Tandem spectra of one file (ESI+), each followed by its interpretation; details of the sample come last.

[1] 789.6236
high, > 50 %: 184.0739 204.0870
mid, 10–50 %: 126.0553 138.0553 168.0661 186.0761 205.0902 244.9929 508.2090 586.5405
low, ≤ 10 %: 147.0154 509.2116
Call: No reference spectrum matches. No confident formula. Precursor loses C8H13NO5 to 586.5405. Small ions: 168.0661 C8H10NO3+, 138.0553 C7H8NO2+, 126.0553 C6H8NO2+. Elutes at 18.3 min.

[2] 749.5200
high, > 50 %: 184.0736 [C5H15NO4P+]
mid, 10–50 %: 495.2932 749.5189 [C42H74N2O7P+ precursor]
low, ≤ 10 %: 104.1071 [C5H14NO+] 185.0765
Call: A weak lead: SM 37:7;O3, C42H73N2O7P, [M+H]+. Elutes at 18.6 min.

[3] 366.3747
high, > 50 %: 284.2949 [C18H38NO+] 366.3734 [C24H48NO+ precursor]
mid, 10–50 %: 285.2979
low, ≤ 10 %: 88.0762 [C4H10NO+] 102.0917 [C5H12NO+]
Call: [M+H]+ of C24H47NO; probably N-cyclohexyloctadecanamide, CCCCCCCCCCCCCCCCCC(=O)NC1CCCCC1 or a near isomer. Elutes at 17.7 min.
Ranked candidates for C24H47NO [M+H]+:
  N-cyclohexyloctadecanamide, CCCCCCCCCCCCCCCCCC(=O)NC1CCCCC1: 0.78
  other: 0.22

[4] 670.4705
high, > 50 %: 119.0858 [C9H11+]
mid, 10–50 %: 120.0895 653.4413 [C40H61O7+] 654.4451
low, ≤ 10 %: 129.0549 [C6H9O3+]
Call: Tentative composition C40H64NO7+. Elutes at 18.2 min.

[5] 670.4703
high, > 50 %: 119.0859 [C9H11+]
mid, 10–50 %: 653.4416 [C40H61O7+] 654.4458
low, ≤ 10 %: 111.0440 [C6H7O2+] 120.0894 184.0735 519.3704 [C31H51O6+]
Call: Tentative composition C40H64NO7+. Elutes at 18.3 min.

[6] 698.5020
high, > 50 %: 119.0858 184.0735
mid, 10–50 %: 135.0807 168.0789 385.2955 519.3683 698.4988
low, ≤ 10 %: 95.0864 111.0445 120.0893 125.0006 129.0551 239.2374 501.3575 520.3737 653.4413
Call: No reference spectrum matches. No confident formula. Small ions: 129.0551 C6H9O3+, 119.0858 C9H11+, 111.0445 C6H7O2+. Elutes at 18.0 min.

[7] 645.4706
high, > 50 %: 503.4467
mid, 10–50 %: 95.0863 [C7H11+] 129.0551 [C6H9O3+] 472.4524 504.4501 645.4688 [C37H66NaO7+ precursor]
low, ≤ 10 %: 81.0709 [C6H9+] 83.0864 [C6H11+] 97.1021 [C7H13+] 107.0857 [C8H11+] 109.1022 [C8H13+] 119.0860 [C9H11+] 121.1016 [C9H13+] 133.1015 [C10H13+] 135.1171 [C10H15+] 473.4565 505.4533
Call: Tentative composition C37H66NaO7+. Elutes at 17.5 min.

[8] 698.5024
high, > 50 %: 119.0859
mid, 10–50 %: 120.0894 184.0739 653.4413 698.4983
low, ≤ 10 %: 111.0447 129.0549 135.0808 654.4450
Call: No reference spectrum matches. Ranked ion formulas (unconfirmed): C42H68NO7+ 0.45. Small ions: 129.0549 C6H9O3+, 119.0859 C9H11+. Elutes at 18.2 min.

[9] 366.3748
high, > 50 %: 366.3732 [C24H48NO+ precursor]
mid, 10–50 %: 349.3468 [C24H45O+]
low, ≤ 10 %: 69.0707 [C5H9+] 71.0866 [C5H11+] 81.0710 [C6H9+] 83.0863 [C6H11+] 93.0705 [C7H9+] 95.0859 [C7H11+] 97.0651 [C6H9O+] 97.1016 [C7H13+] 100.0769 107.0858 [C8H11+] 109.1019 [C8H13+] 111.0816 [C7H11O+] 111.1175 [C8H15+] 114.0914 [C6H12NO+] 121.1015 [C9H13+] 123.1173 [C9H15+] 125.0957 [C8H13O+] 125.1334 [C9H17+] 128.1071 [C7H14NO+] 135.1173 [C10H15+] 142.1228 [C8H16NO+] 149.1331 [C11H17+] 226.2146 254.2471 [C16H32NO+] 331.3363 [C24H43+] 350.3497
Call: A weak lead: FA 24:1 amide, C24H47NO, [M+H]+. Elutes at 18.0 min.

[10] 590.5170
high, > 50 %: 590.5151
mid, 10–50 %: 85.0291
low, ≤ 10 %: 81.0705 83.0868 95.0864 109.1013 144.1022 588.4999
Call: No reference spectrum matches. Ranked ion formulas (unconfirmed): C37H68NO4+ 0.81. Assuming C37H68NO4+: fragments: 109.1013 C8H13+, 95.0864 C7H11+, 85.0291 C4H5O2+, 81.0705 C6H9+. Elutes at 17.7 min.

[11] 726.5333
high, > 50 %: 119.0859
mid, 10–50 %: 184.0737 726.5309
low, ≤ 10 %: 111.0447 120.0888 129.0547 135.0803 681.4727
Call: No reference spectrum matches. No confident formula. Small ions: 119.0859 C9H11+, 111.0447 C6H7O2+. Elutes at 18.7 min.

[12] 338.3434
high, > 50 %: 338.3411 [C22H44NO+ precursor]
mid, 10–50 %: 197.9672 199.9655 278.8835 321.3149 [C22H41O+]
low, ≤ 10 %: 69.0705 [C5H9+] 81.0705 [C6H9+] 83.0859 [C6H11+] 93.0706 [C7H9+] 95.0860 [C7H11+] 97.0652 [C6H9O+] 97.1016 [C7H13+] 100.0761 [C5H10NO+] 107.0855 [C8H11+] 109.1009 [C8H13+] 111.0803 [C7H11O+] 111.1173 [C8H15+] 114.0913 [C6H12NO+] 121.1007 [C9H13+] 123.1161 [C9H15+] 128.1066 [C7H14NO+] 135.1177 [C10H15+] 276.8846 280.8808 303.3048 [C22H39+] 322.3180 335.9591
Call: A weak lead: FA 22:1 amide, C22H43NO, [M+H]+. Elutes at 17.4 min.

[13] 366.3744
high, > 50 %: 366.3728 [C24H48NO+ precursor]
mid, 10–50 %: 349.3463 [C24H45O+]
low, ≤ 10 %: 69.0708 [C5H9+] 71.0864 [C5H11+] 81.0704 [C6H9+] 83.0864 [C6H11+] 85.1017 [C6H13+] 86.0605 [C4H8NO+] 93.0707 [C7H9+] 95.0860 [C7H11+] 97.0655 [C6H9O+] 97.1019 [C7H13+] 100.0762 [C5H10NO+] 107.0862 [C8H11+] 109.1017 [C8H13+] 111.0810 [C7H11O+] 111.1173 [C8H15+] 114.0917 [C6H12NO+] 121.1015 [C9H13+] 123.1174 [C9H15+] 125.0965 [C8H13O+] 128.1073 [C7H14NO+] 135.1169 [C10H15+] 149.1331 [C11H17+] 198.1852 [C12H24NO+] 254.2477 [C16H32NO+] 331.3360 [C24H43+] 350.3502
Call: A weak lead: FA 24:1 amide, C24H47NO, [M+H]+. Elutes at 18.0 min.

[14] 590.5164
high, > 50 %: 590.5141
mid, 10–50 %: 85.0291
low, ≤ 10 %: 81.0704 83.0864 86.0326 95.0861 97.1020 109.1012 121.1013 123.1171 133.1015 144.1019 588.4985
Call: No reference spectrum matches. Ranked ion formulas (unconfirmed): C37H68NO4+ 0.90. Assuming C37H68NO4+: fragments: 133.1015 C10H13+, 123.1171 C9H15+, 121.1013 C9H13+, 109.1012 C8H13+, 97.1020 C7H13+, 95.0861 C7H11+, 85.0291 C4H5O2+, 83.0864 C6H11+, 81.0704 C6H9+. Elutes at 17.7 min.

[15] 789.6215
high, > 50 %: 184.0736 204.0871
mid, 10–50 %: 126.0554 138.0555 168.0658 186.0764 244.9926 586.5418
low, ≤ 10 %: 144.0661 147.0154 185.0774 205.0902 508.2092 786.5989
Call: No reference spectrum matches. No confident formula. Precursor loses C8H13NO5 to 586.5418. Small ions: 144.0661 C6H10NO3+, 138.0555 C7H8NO2+, 126.0554 C6H8NO2+. Elutes at 18.3 min.

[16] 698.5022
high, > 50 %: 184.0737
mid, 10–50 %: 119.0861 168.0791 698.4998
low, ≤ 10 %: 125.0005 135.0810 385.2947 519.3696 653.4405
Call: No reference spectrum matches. Ranked ion formulas (unconfirmed): C42H68NO7+ 0.50. The first would be C42H67NO7 as [M+H]+. Assuming C42H68NO7+: main product ions: 653.4405 C40H61O7+, 519.3696 C31H51O6+, 385.2947 C22H41O5+, 135.0810 C9H11O+, 119.0861 C9H11+. Elutes at 18.1 min.

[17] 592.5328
high, > 50 %: 592.5304 [C37H70NO4+ precursor]
mid, 10–50 %: 85.0292 [C4H5O2+] 590.5138
low, ≤ 10 %: 95.0860 [C7H11+] 144.1023 [C7H14NO2+]
Call: A weak lead: CAR 30:2, C37H69NO4, [M+H]+. Elutes at 18.2 min.

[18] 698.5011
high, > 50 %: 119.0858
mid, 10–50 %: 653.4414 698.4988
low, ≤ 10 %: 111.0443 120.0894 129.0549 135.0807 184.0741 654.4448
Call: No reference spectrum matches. Ranked ion formulas (unconfirmed): C42H68NO7+ 0.75. The first would be C42H67NO7 as [M+H]+. Assuming C42H68NO7+: peaks explained: 653.4414 C40H61O7+, 135.0807 C9H11O+, 129.0549 C6H9O3+, 119.0858 C9H11+, 111.0443 C6H7O2+. Precursor loses C2H7N to 653.4414. Elutes at 18.2 min.

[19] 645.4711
high, > 50 %: 503.4467
mid, 10–50 %: 95.0864 [C7H11+] 119.0861 [C9H11+] 129.0551 [C6H9O3+] 472.4526 504.4500 645.4692 [C37H66NaO7+ precursor]
low, ≤ 10 %: 81.0706 [C6H9+] 83.0865 [C6H11+] 97.1021 [C7H13+] 109.1018 [C8H13+] 121.1019 [C9H13+] 133.1016 [C10H13+] 473.4553 505.4540
Call: Tentative composition C37H66NaO7+. Elutes at 17.5 min.

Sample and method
Species: Aplysina (sponge)
Material: frozen sponge tissue
Method: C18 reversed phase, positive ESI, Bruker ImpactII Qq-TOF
Extract: dichloromethane-methanol (1:1)
Data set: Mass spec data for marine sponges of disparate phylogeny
